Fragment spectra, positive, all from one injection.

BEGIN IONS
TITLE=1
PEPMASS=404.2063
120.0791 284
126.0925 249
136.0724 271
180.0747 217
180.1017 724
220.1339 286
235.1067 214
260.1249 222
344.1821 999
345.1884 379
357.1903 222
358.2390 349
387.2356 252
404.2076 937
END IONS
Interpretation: Low-mass fragments fit 126.0925 C7H12NO+. No confident formula. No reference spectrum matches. Observed at 4.9 min.

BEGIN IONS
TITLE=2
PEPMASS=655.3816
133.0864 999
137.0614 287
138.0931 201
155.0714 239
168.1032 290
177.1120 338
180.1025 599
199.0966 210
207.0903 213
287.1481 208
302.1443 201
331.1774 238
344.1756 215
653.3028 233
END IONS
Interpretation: Low-mass fragments fit 133.0864 C6H13O3+. No confident formula. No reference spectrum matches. Observed at 4.9 min.

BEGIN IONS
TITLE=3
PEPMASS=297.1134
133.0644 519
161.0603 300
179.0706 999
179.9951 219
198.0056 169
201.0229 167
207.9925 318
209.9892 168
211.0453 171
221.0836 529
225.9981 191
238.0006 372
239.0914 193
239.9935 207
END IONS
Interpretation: Best ion formula, uncertain: C18H17O4+. Much of the strong signal is not assigned to this ion. Observed at 5.0 min.

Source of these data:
Organism or sample type: Homo sapiens
Acquired on: maXis
Study design: MS/MS data were collected from human stool samples in a time course study.
Sample: method: maXis instrument, MS/MS; material: stool
Project: Human Stool Study from Human Stool
Keywords: Human, Time Course, Stool
